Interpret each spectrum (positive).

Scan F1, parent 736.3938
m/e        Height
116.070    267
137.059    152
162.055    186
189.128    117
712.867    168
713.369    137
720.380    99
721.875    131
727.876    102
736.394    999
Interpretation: Small ions: 116.070 C5H10NO2+. Observed at 7.7 min.

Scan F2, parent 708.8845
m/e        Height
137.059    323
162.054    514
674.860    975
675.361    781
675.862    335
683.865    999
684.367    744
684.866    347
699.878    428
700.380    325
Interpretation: No confident match or formula. Observed at 7.4 min.

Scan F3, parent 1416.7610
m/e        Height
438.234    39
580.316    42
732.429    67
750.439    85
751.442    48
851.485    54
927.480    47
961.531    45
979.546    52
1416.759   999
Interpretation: Ion formula probably C66H106N13O21+. Estimated probability 0.86. Observed at 7.4 min.

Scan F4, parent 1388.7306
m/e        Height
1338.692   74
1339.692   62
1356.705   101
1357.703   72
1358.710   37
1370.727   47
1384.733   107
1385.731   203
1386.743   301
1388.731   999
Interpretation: Mass differences fit CH2O to 1358.710, CH4O to 1356.705. Observed at 7.5 min.

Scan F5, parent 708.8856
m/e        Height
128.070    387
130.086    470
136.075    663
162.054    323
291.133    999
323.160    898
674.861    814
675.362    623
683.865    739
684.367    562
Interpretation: No confident match or formula. Observed at 7.3 min.

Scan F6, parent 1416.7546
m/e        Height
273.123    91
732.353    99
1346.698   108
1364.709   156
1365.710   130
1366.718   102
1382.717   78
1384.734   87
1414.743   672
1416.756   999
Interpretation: Composition C66H106N13O21+; not identified further. A better scan would help confirm this. Observed at 7.5 min.

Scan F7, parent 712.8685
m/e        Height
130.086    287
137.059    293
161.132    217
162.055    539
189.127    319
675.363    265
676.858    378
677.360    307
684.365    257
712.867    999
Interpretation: Small ions: 161.132 C12H17+. Observed at 7.5 min.

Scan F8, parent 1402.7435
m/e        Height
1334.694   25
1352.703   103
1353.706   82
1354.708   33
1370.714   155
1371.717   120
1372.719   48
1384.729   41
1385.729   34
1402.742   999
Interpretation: Mass differences fit H2O to 1384.729, CH4O to 1370.714. Tentatively papuamide B, CCC(C)C=C(C)C=CC(O)C(C)(O)C(=O)NCC(=O)NC(C(=O)NC(C(=O)NC(C(=O)NC1C(=O)NC(COC)C(=O)NCC(=O)NC(C)C(=O)NC(C(C)O)C(=O)NC(C(OC)c2ccc(O)cc2)C(=O)N2CCCCC2C(=O)OC1C(C)C)C(C)C(C)C(N)=O)C(C)N)C(C)O or a related isomer (C65H103N13O21, [M+H]+). Likely class: Peptidomimetics. Estimated probability 0.52. Observed at 7.5 min.
Possible structures for C65H103N13O21 [M+H]+ (probability): papuamide B, CCC(C)C=C(C)C=CC(O)C(C)(O)C(=O)NCC(=O)NC(C(=O)NC(C(=O)NC(C(=O)NC1C(=O)NC(COC)C(=O)NCC(=O)NC(C)C(=O)NC(C(C)O)C(=O)NC(C(OC)c2ccc(O)cc2)C(=O)N2CCCCC2C(=O)OC1C(C)C)C(C)C(C)C(N)=O)C(C)N)C(C)O 45%; not listed 55%

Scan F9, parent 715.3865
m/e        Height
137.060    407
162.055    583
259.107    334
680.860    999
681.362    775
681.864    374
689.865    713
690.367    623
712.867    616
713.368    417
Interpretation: Not annotated. Observed at 7.6 min.

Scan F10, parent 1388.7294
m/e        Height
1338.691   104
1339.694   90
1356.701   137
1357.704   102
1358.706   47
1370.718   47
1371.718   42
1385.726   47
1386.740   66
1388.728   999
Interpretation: Mass differences fit H2O to 1370.718, CH4O to 1356.701. Observed at 7.4 min.

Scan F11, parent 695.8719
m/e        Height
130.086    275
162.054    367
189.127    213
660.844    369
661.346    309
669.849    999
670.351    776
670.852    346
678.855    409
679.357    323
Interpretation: Not annotated. Observed at 7.4 min.

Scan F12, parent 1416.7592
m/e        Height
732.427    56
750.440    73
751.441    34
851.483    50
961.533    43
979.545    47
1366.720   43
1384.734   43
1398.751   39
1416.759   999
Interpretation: Mass differences fit H2O to 1398.751, CH4O to 1384.734. Fragment formulas: 1384.734 C65H102N13O20+, 1366.720 C65H100N13O19+. C66H106N13O21+; most likely C66H105N13O21 as [M+H]+. No structure assigned. Estimated probability 0.82. Observed at 7.4 min.
Possible structures (probability): CCC(C)C=C(C)C=CC(O)C(C)(O)C(=O)NCC(=O)NC(C(=O)NC(C(=O)NC(C(=O)NC1C(=O)NC(COC)C(=O)NCC(=O)NC(C)C(=O)N(C)C(C(C)O)C(=O)NC(C(OC)c2ccc(O)cc2)C(=O)N2CCCCC2C(=O)OC1C(C)C)C(C)C(C)C(N)=O)C(C)N)C(C)O as [M+H]+ 50%; papuamide C, CC=C(NC(=O)C(NC(=O)CNC(=O)C(C)(O)C(O)C=CC(C)=CC(C)CC)C(C)O)C(=O)NC(C(=O)NC1C(=O)NC(COC)C(=O)NCC(=O)NC(C)C(=O)N(C)C(C(C)O)C(=O)NC(C(OC)c2ccc(O)cc2)C(=O)N2CCCCC2C(=O)OC1C(C)C)C(C)C(C)C(N)=O as [M+NH4]+ 6%; CCC(C)C=C(C)C=CC(O)C(C)(O)C(=O)NCC(=O)NC(C(=O)NC(C(=O)NC(C(=O)NC1C(=O)NC(COC)C(=O)NCC(=O)NC(C)C(=O)N(C)C(C(C)O)C(=O)NC(Cc2ccc(O)c(OC)c2)C(=O)N2CCCCC2C(=O)OC1C(C)C)C(C)C(C)C(N)=O)C(C)N)C(C)O as [M+H]+ 6%; not listed 38%

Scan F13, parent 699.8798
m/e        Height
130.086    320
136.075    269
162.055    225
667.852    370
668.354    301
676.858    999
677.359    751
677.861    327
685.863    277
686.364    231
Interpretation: Mass differences fit CH4O to 667.852. Observed at 7.3 min.

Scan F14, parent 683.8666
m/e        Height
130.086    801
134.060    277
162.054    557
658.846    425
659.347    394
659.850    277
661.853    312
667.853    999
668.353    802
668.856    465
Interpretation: Unknown. Observed at 7.5 min.

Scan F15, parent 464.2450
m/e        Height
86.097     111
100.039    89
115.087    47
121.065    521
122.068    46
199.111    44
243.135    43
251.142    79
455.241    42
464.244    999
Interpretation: Small ions: 115.087 C5H11N2O+, 100.039 C4H6NO2+, 86.097 C5H12N+. Often a marker: 86.097 (leucine or isoleucine immonium); isomers are possible. Observed at 7.3 min.

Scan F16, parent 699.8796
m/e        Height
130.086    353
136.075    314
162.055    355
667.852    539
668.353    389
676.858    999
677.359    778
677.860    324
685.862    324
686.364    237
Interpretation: Mass differences fit CH4O to 667.852. Observed at 7.4 min.

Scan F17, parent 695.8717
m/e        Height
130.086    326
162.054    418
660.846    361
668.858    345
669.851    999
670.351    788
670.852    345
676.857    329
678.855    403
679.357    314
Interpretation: Mass differences fit HCN to 668.858. Observed at 7.4 min.

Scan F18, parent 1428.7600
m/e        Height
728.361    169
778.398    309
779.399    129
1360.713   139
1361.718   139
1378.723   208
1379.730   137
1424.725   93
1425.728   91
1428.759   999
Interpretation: Ion formula probably C67H106N13O21+. Observed at 7.7 min.

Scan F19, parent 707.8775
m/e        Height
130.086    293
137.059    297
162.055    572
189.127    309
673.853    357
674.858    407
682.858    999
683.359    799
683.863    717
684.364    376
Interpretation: No annotation. Observed at 7.5 min.

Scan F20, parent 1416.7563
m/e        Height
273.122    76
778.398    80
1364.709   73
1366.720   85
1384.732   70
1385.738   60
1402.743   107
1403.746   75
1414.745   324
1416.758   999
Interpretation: Mass differences fit CH4O to 1384.732. Main product ions: 1402.743 C65H104N13O21+, 1384.732 C65H102N13O20+, 273.122 C15H17N2O3+. C66H106N13O21+; most likely C66H105N13O21 as [M+H]+. No structure assigned. Likely class: Peptidomimetics. Estimated probability 0.92. Observed at 7.5 min.
Possible structures (probability): CCC(C)C=C(C)C=CC(O)C(C)(O)C(=O)NCC(=O)NC(C(=O)NC(C(=O)NC(C(=O)NC1C(=O)NC(COC)C(=O)NCC(=O)NC(C)C(=O)N(C)C(C(C)O)C(=O)NC(C(OC)c2ccc(O)cc2)C(=O)N2CCCCC2C(=O)OC1C(C)C)C(C)C(C)C(N)=O)C(C)N)C(C)O as [M+H]+ 45%; papuamide C, CC=C(NC(=O)C(NC(=O)CNC(=O)C(C)(O)C(O)C=CC(C)=CC(C)CC)C(C)O)C(=O)NC(C(=O)NC1C(=O)NC(COC)C(=O)NCC(=O)NC(C)C(=O)N(C)C(C(C)O)C(=O)NC(C(OC)c2ccc(O)cc2)C(=O)N2CCCCC2C(=O)OC1C(C)C)C(C)C(C)C(N)=O as [M+NH4]+ 12%; CCC(C)C=C(C)C=CC(O)C(C)(O)C(=O)NCC(=O)NC(C(=O)NC(C(=O)NC(C(=O)NC1C(=O)NC(COC)C(=O)NCC(=O)NC(C)C(=O)N(C)C(C(C)O)C(=O)NC(Cc2ccc(O)c(OC)c2)C(=O)N2CCCCC2C(=O)OC1C(C)C)C(C)C(C)C(N)=O)C(C)N)C(C)O as [M+H]+ 4%; not listed 39%

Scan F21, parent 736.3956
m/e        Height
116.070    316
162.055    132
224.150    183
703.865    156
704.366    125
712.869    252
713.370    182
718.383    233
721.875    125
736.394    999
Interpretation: Mass differences fit H2O to 718.383, CH4O to 704.366. Small ions: 116.070 C5H10NO2+. Observed at 7.6 min.

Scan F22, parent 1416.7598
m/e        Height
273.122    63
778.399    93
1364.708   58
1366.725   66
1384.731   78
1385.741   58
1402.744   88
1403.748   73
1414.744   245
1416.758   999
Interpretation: Mass differences fit CH4O to 1384.731. Fragment formulas: 1402.744 C65H104N13O21+, 1384.731 C65H102N13O20+, 1364.708 C65H98N13O19+. C66H106N13O21+; most likely C66H105N13O21 as [M+H]+. No structure assigned. Likely class: Peptidomimetics. Estimated probability 0.92. Observed at 7.5 min.
Possible structures (probability): CCC(C)C=C(C)C=CC(O)C(C)(O)C(=O)NCC(=O)NC(C(=O)NC(C(=O)NC(C(=O)NC1C(=O)NC(COC)C(=O)NCC(=O)NC(C)C(=O)N(C)C(C(C)O)C(=O)NC(C(OC)c2ccc(O)cc2)C(=O)N2CCCCC2C(=O)OC1C(C)C)C(C)C(C)C(N)=O)C(C)N)C(C)O as [M+H]+ 45%; papuamide C, CC=C(NC(=O)C(NC(=O)CNC(=O)C(C)(O)C(O)C=CC(C)=CC(C)CC)C(C)O)C(=O)NC(C(=O)NC1C(=O)NC(COC)C(=O)NCC(=O)NC(C)C(=O)N(C)C(C(C)O)C(=O)NC(C(OC)c2ccc(O)cc2)C(=O)N2CCCCC2C(=O)OC1C(C)C)C(C)C(C)C(N)=O as [M+NH4]+ 12%; CCC(C)C=C(C)C=CC(O)C(C)(O)C(=O)NCC(=O)NC(C(=O)NC(C(=O)NC(C(=O)NC1C(=O)NC(COC)C(=O)NCC(=O)NC(C)C(=O)N(C)C(C(C)O)C(=O)NC(Cc2ccc(O)c(OC)c2)C(=O)N2CCCCC2C(=O)OC1C(C)C)C(C)C(C)C(N)=O)C(C)N)C(C)O as [M+H]+ 4%; not listed 39%

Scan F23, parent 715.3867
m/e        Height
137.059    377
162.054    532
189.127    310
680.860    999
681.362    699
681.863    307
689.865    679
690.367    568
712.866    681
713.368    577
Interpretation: Unassigned. Observed at 7.6 min.

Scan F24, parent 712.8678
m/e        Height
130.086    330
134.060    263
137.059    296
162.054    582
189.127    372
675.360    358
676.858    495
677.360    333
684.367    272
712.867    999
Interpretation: No annotation. Observed at 7.6 min.

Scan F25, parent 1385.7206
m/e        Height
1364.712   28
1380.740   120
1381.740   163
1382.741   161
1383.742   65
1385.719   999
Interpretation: Ion formula probably C65H101N12O21+. A better scan would help confirm this. Observed at 7.6 min.

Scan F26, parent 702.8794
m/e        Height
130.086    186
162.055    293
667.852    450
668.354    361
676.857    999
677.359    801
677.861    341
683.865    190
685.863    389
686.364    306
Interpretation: No annotation. Observed at 7.4 min.

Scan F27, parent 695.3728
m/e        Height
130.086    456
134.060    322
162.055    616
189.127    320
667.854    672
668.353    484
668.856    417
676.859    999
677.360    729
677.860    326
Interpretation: Mass differences fit H2O to 677.360. Observed at 7.6 min.

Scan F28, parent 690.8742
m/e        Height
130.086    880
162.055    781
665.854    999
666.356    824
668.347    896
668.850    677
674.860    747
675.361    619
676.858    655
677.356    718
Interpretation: No annotation. Observed at 7.6 min.

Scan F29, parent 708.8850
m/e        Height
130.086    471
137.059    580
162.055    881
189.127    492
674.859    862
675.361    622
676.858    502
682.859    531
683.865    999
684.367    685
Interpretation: Mass differences fit CH4O to 676.858. Observed at 7.6 min.

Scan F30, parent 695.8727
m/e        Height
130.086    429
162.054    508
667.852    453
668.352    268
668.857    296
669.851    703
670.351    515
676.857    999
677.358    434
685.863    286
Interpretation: Mass differences fit HCN to 668.857. Observed at 7.5 min.

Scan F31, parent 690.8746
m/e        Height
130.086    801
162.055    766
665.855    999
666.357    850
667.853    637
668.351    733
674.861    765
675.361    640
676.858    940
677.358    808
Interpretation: Unknown. Observed at 7.6 min.

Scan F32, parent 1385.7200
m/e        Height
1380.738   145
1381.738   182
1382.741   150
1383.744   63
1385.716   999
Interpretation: Ion formula probably C65H101N12O21+. A better scan would help confirm this. Observed at 7.6 min.

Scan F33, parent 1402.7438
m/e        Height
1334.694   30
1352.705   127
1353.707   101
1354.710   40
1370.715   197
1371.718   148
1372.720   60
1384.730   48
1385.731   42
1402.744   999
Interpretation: Mass differences fit H2O to 1384.730, CH4O to 1370.715. Tentatively papuamide B, CCC(C)C=C(C)C=CC(O)C(C)(O)C(=O)NCC(=O)NC(C(=O)NC(C(=O)NC(C(=O)NC1C(=O)NC(COC)C(=O)NCC(=O)NC(C)C(=O)NC(C(C)O)C(=O)NC(C(OC)c2ccc(O)cc2)C(=O)N2CCCCC2C(=O)OC1C(C)C)C(C)C(C)C(N)=O)C(C)N)C(C)O or a related isomer (C65H103N13O21, [M+H]+). Likely class: Peptidomimetics. Estimated probability 0.52. Observed at 7.5 min.
Possible structures for C65H103N13O21 [M+H]+ (probability): papuamide B, CCC(C)C=C(C)C=CC(O)C(C)(O)C(=O)NCC(=O)NC(C(=O)NC(C(=O)NC(C(=O)NC1C(=O)NC(COC)C(=O)NCC(=O)NC(C)C(=O)NC(C(C)O)C(=O)NC(C(OC)c2ccc(O)cc2)C(=O)N2CCCCC2C(=O)OC1C(C)C)C(C)C(C)C(N)=O)C(C)N)C(C)O 45%; not listed 55%

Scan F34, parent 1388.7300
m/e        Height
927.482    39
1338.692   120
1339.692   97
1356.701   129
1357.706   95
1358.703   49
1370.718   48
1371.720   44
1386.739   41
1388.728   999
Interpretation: Mass differences fit H2O to 1370.718, CH2O to 1358.703, CH4O to 1356.701. Observed at 7.3 min.

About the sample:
Source: Corallistidae (sponge)
Preparation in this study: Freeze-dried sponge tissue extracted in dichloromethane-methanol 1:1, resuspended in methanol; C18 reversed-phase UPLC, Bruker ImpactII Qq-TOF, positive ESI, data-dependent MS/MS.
Sample metadata: setting: Solomon Islands; material: frozen sponge tissue; extract: dichloromethane-methanol (1:1); method: C18 reversed phase, positive ESI, Bruker ImpactII Qq-TOF
Title: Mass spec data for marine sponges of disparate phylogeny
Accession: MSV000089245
